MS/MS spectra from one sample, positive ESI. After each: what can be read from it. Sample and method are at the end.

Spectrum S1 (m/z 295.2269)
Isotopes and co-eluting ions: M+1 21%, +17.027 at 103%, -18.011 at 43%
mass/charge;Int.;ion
57.070;34;C4H9+
67.054;42;C5H7+
69.065;20;
69.070;33;C5H9+
71.086;97;C5H11+
77.890;19;
79.054;24;C6H7+
81.070;58;C6H9+
83.086;36;C6H11+
85.101;75;C6H13+
93.070;57;C7H9+
95.086;51;C7H11+
97.065;32;C6H9O+
97.101;34;C7H13+
99.081;63;C6H11O+
107.085;37;C8H11+
109.101;42;C8H13+
113.097;35;C7H13O+
116.965;19;
121.101;43;C9H13+
123.118;21;C9H15+
133.101;30;C10H13+
135.117;43;C10H15+
137.097;34;
141.128;19;C9H17O+
147.117;34;C11H15+
149.132;35;C11H17+
151.112;30;C10H15O+
161.133;28;C12H17+
163.111;23;C11H15O+
165.127;28;C11H17O+
179.143;56;C12H19O+
236.091;22;
249.222;29;C17H29O+ (loss of CH2O2)
259.206;30;C18H27O+ (loss of 2 H2O)
277.216;100;C18H29O2+ (loss of H2O)
ID: C18H31O3+; most likely C18H30O3 as [M+H]+. No structure assigned. Likely class: Fatty Acyls. Estimated probability 0.92. It comes off at 5.8 min. Energy setting: 30.

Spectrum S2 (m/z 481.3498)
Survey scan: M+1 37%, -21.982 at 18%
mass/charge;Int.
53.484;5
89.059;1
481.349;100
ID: The ion is C26H50NaO6+. This ion alone may not settle the call. It comes off at 6.1 min. Energy setting: 30.

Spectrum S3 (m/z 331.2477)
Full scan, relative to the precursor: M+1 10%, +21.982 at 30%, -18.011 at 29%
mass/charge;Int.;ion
54.039;37;
57.070;54;C4H9+
68.891;34;
71.085;50;C5H11+
85.101;88;C6H13+
113.096;85;C7H13O+
121.101;54;C9H13+
139.111;79;C9H15O+
147.118;36;C11H15+
147.861;32;
185.118;35;
211.132;38;
277.215;98;C18H29O2+ (loss of 3 H2O)
281.133;37;
295.225;100;
ID: C18H35O5+; most likely C18H34O5 as [M+H]+. No structure assigned. Likely class: Fatty Acyls. Estimated probability 0.90. It comes off at 5.0 min. Energy setting: 30.

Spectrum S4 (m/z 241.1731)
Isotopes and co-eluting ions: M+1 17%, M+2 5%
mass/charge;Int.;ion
77.017;2;
83.085;10;C6H11+
100.112;69;C6H14N+
142.068;3;C7H12NS+ (loss of C6H13N)
159.096;5;C7H15N2S+ (loss of C6H10)
241.173;100;precursor
ID: [M+H]+ of C13H24N2S, probably N,N'-Dicyclohexylthiourea, S=C(NC1CCCCC1)NC1CCCCC1. Likely class: Thioureas. Estimated probability 0.90. It comes off at 5.4 min. Energy setting: 30.
Ranked candidates for C13H24N2S [M+H]+: N,N'-Dicyclohexylthiourea, S=C(NC1CCCCC1)NC1CCCCC1, p=0.90; not listed, p=0.10

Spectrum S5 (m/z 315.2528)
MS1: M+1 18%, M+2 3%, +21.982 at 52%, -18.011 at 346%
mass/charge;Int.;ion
57.070;34;C4H9+
67.054;52;C5H7+
71.086;68;C5H11+
81.070;93;C6H9+
83.085;26;C6H11+
85.101;84;C6H13+
88.075;31;
95.086;93;C7H11+
99.081;70;C6H11O+
106.086;34;
109.101;27;C8H13+
113.096;100;C7H13O+
121.102;44;C9H13+
123.117;26;C9H15+
133.100;32;C10H13+
137.132;43;C10H17+
147.117;42;C11H15+
149.132;32;C11H17+
151.112;32;C10H15O+
169.122;34;C10H17O2+
251.866;33;
255.174;25;
279.232;88;C18H31O2+ (loss of 2 H2O)
297.298;45;
298.307;38;
ID: A weak lead: FA 18:1;O2, C18H34O4, [M+H]+. Estimated probability 0.69. It comes off at 5.3 min. Energy setting: 30.

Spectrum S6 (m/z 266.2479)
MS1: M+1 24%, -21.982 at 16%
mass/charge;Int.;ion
85.061;1;
109.101;1;C8H13+
122.096;1;C8H12N+
126.091;2;C7H12NO+
210.184;1;
238.738;1;
266.248;100;precursor
ID: Ion formula probably C17H32NO+. Estimated probability 0.71. It comes off at 5.8 min. Energy setting: 30.

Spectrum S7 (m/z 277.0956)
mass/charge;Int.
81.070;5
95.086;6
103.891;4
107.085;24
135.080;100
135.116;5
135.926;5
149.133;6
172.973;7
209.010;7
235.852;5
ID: Fragments with one fitting formula: 135.080 C9H11O+, 107.085 C8H11+, 95.086 C7H11+, 81.070 C6H9+. It comes off at 5.3 min. Energy setting: 30.

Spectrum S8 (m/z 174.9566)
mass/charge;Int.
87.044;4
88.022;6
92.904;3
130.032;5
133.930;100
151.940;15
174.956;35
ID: Likely inorganic or metal-containing ion. Estimated probability 0.80. It comes off at 5.4 min. Energy setting: 30.

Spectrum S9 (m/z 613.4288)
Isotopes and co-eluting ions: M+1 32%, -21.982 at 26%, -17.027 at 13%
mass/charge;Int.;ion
73.028;1;C3H5O2+
81.070;1;C6H9+
87.044;1;C4H7O2+
89.060;2;
133.086;1;
264.269;1;
282.279;1;
300.288;1;
594.586;1;
613.430;100;precursor
ID: C32H62NaO9+; most likely C32H62O9 as [M+Na]+. No structure assigned. This ion alone may not settle the call. Estimated probability 0.86. It comes off at 6.0 min. Energy setting: 30.

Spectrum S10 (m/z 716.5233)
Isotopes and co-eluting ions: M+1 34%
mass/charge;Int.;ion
81.070;3;
83.085;2;
87.044;4;C4H7O2+
89.060;16;
95.085;4;C7H11+
97.101;2;
109.101;3;
133.086;7;
282.279;26;C18H36NO+
306.279;100;C20H36NO+
307.285;4;
311.294;4;C20H39O2+
313.273;14;C19H37O3+
341.305;3;
ID: [M+H]+ of C39H74NO8P; a weak lead is LNAPE 16:0/N-18:2, CCCCCC=CCC=CCCCCCCCC(=O)NCCOP(=O)(O)OCC(O)COC(=O)CCCCCCCCCCCCCCC or something close to it. Likely class: Glycerophospholipids. Estimated probability 0.58. It comes off at 6.0 min. Energy setting: 30.
Ranked candidates for C39H74NO8P [M+H]+: LNAPE 16:0/N-18:2, CCCCCC=CCC=CCCCCCCCC(=O)NCCOP(=O)(O)OCC(O)COC(=O)CCCCCCCCCCCCCCC, p=0.58; CCCCCC=CCC=CCCCCCCCC(=O)NCCOP(=O)(O)OCC(COCCCCCCCCCCCCCC)OC(C)=O, p=0.06; CCCCCC=CCC=CCCCCCCCC(=O)NCCOP(=O)(O)OCC(COCCCCCCCCCCC(C)C)OC(=O)CC, p=0.04; CCCCCCC=CCCCCCCCC(=O)NCCOP(=O)(O)OCC(O)COC(=O)CCCCCCCC=CCCCCCCCC, p=0.03; not listed, p=0.29

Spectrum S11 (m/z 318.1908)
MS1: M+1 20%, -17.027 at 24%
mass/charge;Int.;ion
55.018;9;C3H3O+
88.023;2;
106.086;6;C4H12NO2+
113.060;100;C6H9O2+
243.777;2;
295.090;4;
299.315;2;
ID: Ion formula probably C15H28NO6+. Estimated probability 0.75. It comes off at 5.2 min. Energy setting: 30.

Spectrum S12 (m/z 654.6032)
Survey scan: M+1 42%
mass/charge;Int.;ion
69.070;7;C5H9+
72.044;6;C3H6NO+
81.070;15;C6H9+
83.086;10;C6H11+
87.044;8;C4H7O2+
89.060;22;
90.055;8;C3H8NO2+
93.070;8;C7H9+
95.085;17;C7H11+
97.101;14;C7H13+
107.085;9;C8H11+
109.101;12;C8H13+
119.086;11;C9H11+
121.101;10;C9H13+
123.117;7;C9H15+
133.086;12;
133.101;9;C10H13+
245.226;14;C18H29+
250.252;10;C17H32N+
262.253;100;C18H32N+
263.234;17;
264.269;15;C18H34N+
280.263;91;C18H34NO+
282.278;18;C18H36NO+
298.274;51;C18H36NO2+
300.290;21;C18H38NO2+
309.278;15;C20H37O2+
310.281;8;
311.287;10;
316.284;8;C18H38NO3+
354.373;8;C23H48NO+
356.354;11;
600.574;7;
618.582;43;C40H76NO3+ (loss of 2 H2O)
636.597;85;
637.603;8;
ID: C40H80NO5+; most likely C40H79NO5 as [M+H]+. No structure assigned. Likely class: Sphingolipids. Estimated probability 0.94. It comes off at 6.0 min. Energy setting: 30.

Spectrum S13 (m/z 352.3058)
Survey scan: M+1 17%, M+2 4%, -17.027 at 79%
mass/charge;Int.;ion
57.070;18;C4H9+
71.086;31;C5H11+
81.070;5;C6H9+
83.086;7;C6H11+
85.101;25;C6H13+
89.060;100;
130.086;9;
133.086;40;
151.097;6;C6H15O4+
166.098;4;
177.111;9;
195.122;26;C8H19O5+
226.923;6;
226.947;7;
334.241;7;
335.279;6;C18H39O5+ (loss of NH3)
ID: [M+NH4]+ of C18H38O5; a weak lead is 2-[2-[2-(2-decoxyethoxy)ethoxy]ethoxy]ethanol, CCCCCCCCCCOCCOCCOCCOCCO or something close to it. Estimated probability 0.57. It comes off at 5.9 min. Energy setting: 30.
Ranked candidates for C18H38O5 [M+NH4]+: 2-[2-[2-(2-decoxyethoxy)ethoxy]ethoxy]ethanol, CCCCCCCCCCOCCOCCOCCOCCO, p=0.57; 2-[2-[2-[2-(8-methylnonoxy)ethoxy]ethoxy]ethoxy]ethanol, CC(C)CCCCCCCOCCOCCOCCOCCO, p=0.08; not listed, p=0.35

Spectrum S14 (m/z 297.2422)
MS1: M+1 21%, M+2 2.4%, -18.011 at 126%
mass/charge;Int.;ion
57.070;8;C4H9+
67.054;34;C5H7+
69.070;27;C5H9+
71.049;11;C4H7O+
71.086;47;C5H11+
79.054;12;C6H7+
81.070;64;C6H9+
83.085;13;C6H11+
85.065;12;C5H9O+
93.070;17;C7H9+
95.086;63;C7H11+
97.065;10;C6H9O+
97.101;15;C7H13+
99.080;53;C6H11O+
107.086;19;C8H11+
109.101;38;C8H13+
111.117;9;C8H15+
119.086;7;C9H11+
121.101;47;C9H13+
123.117;30;C9H15+
131.085;8;C10H11+
133.101;11;C10H13+
135.117;26;C10H15+
137.133;13;C10H17+
139.112;53;C9H15O+
147.117;37;C11H15+
149.096;8;C10H13O+
149.133;15;C11H17+
163.148;9;C12H19+
165.127;14;C11H17O+
243.211;20;C18H27+ (loss of 3 H2O)
255.978;8;
256.968;17;
261.221;42;C18H29O+ (loss of 2 H2O)
274.979;11;
279.232;100;C18H31O2+ (loss of H2O)
ID: Likely the lipid FA 18:2;O (C18H32O3, [M+H]+). Estimated probability 0.79. It comes off at 4.9 min. Energy setting: 30.

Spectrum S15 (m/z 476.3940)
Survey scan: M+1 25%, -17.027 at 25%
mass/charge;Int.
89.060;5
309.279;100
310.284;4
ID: The ion is C26H54NO6+. Some main peaks are unassigned, so the spectrum may be mixed. It comes off at 6.1 min. Energy setting: 30.

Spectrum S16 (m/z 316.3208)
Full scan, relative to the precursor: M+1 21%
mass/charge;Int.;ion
88.076;1;C4H10NO+
106.086;2;C4H12NO2+
298.310;2;C19H40NO+ (loss of H2O)
316.321;100;precursor
ID: The ion is C19H42NO2+. Estimated probability 1.00. It comes off at 5.1 min. Energy setting: 30.
Ranked candidates: FA 19:0, CCCCCCCCCCCCCCCCCCC(=O)O as [M+NH4]+, p=0.30; Methyl stearate, CCCCCCCCCCCCCCCCCC(=O)OC as [M+NH4]+, p=0.17; 2-[2-hydroxyethyl(pentadecyl)amino]ethanol, CCCCCCCCCCCCCCCN(CCO)CCO as [M+H]+, p=0.06; not listed, p=0.47

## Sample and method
Source: Lacticaseibacillus casei
MS platform: Thermo Orbitrap Exploris 120
Material: bacterial cells
Medium: MRS
Dose: 1.5 mM
Method: positive ion mode, reversed phase
Treatment: hydrogen peroxide oxidative stress
Time: 2 hours
Genotype: evolved strain
Data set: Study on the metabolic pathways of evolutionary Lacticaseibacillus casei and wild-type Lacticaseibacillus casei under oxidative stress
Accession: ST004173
